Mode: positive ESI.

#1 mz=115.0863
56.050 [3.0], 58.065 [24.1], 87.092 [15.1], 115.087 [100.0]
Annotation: [M+H]+ of C5H10N2O; best candidate, uncertain: 1,3-Dimethyl-2-imidazolidinone, CN1CCN(C)C1=O. Elutes at 8.1 min.
Candidates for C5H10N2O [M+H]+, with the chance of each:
1,3-Dimethyl-2-imidazolidinone, CN1CCN(C)C1=O: 0.68
1-methylpiperazin-2-one, CN1CCNCC1=O: 0.07
other: 0.25
Peak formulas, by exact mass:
115.087 precursor
87.092 C4H11N2+ (CO lost)
58.065 C3H8N+ (C2H3NO lost)
56.050 C3H6N+ (C2H5NO lost)

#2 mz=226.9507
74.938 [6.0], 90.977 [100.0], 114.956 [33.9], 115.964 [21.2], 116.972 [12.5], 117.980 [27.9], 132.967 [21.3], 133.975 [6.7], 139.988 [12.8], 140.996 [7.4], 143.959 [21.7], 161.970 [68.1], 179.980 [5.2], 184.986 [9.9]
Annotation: Reads as inorganic or metal-containing ion. Elutes at 8.1 min.

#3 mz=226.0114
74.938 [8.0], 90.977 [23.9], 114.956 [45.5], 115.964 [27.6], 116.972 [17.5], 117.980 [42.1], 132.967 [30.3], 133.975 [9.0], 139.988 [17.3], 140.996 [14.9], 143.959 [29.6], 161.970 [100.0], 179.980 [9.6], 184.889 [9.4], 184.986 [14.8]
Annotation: Reads as inorganic or metal-containing ion. Elutes at 8.1 min.

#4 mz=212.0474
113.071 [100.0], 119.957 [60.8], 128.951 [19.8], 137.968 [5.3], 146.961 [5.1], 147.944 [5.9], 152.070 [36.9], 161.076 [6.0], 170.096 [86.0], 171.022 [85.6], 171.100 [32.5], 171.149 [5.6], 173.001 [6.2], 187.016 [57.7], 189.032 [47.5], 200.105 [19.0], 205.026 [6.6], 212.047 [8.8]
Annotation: Likely iron adduct ion: FeC7H14N3O+. Elutes at 8.1 min.

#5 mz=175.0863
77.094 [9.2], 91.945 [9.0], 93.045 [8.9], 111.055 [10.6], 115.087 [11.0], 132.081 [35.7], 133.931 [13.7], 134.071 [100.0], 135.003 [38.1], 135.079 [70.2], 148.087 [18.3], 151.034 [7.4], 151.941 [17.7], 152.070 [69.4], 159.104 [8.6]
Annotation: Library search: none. No confident formula. Precursor loses HNCO to 132.081. By mass alone: 134.071 C7H8N3+, 132.081 C9H10N+, 93.045 C5H5N2+. Elutes at 8.1 min.

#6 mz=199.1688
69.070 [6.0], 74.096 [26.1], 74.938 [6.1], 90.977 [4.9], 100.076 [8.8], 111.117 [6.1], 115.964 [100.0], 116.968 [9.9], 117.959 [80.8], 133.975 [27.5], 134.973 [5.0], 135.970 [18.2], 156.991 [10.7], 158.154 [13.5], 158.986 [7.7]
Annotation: The ion is C12H23O2+. A better scan would help confirm this. Much of the strong signal is not assigned to this ion. Elutes at 8.1 min.

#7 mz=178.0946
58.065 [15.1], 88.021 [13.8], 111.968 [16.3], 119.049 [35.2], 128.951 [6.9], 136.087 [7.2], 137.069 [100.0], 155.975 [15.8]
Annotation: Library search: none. No confident formula. By mass alone: 136.087 C7H10N3+, 58.065 C3H8N+. Elutes at 8.2 min.

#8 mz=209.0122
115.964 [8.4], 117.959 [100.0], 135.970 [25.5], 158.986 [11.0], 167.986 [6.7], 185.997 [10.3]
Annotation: Reads as inorganic or metal-containing ion. Elutes at 8.2 min.

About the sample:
Acquired on: Q Exactive
Sample: method: LC-MS/MS, Q Exactive, DDA; run type: blank
Study: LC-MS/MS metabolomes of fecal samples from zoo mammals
